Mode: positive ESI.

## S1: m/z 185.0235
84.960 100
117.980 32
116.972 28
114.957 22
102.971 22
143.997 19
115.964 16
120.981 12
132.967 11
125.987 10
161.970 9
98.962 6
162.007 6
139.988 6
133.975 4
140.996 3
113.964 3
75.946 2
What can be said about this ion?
Likely inorganic or metal-containing ion. (p = 0.80). Observed at 13.2 min.

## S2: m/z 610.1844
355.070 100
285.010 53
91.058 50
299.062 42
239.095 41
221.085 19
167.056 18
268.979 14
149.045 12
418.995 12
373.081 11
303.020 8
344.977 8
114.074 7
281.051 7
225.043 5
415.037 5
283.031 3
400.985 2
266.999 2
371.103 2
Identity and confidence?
Likely siloxane background ion. (p = 0.95). Observed at 13.0 min.

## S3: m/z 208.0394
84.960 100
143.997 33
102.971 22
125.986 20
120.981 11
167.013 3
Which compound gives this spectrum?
Reads as calcium adduct ion (CaC7H10N3O2+). (p = 0.80). Observed at 13.3 min.

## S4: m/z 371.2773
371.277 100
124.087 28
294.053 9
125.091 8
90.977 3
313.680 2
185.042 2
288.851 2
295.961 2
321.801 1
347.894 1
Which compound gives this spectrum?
Composition C19H40NaO5+; not identified further. Another ion of the same compound would help confirm this. Observed at 13.1 min.

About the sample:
Source given for the study: environmental samples
Mass spectrometer: Q Exactive
Preparation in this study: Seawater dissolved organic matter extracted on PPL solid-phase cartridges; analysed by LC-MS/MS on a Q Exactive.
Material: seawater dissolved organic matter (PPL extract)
Extract: PPL solid phase extraction
Setting: coastal survey (SMART)
Study: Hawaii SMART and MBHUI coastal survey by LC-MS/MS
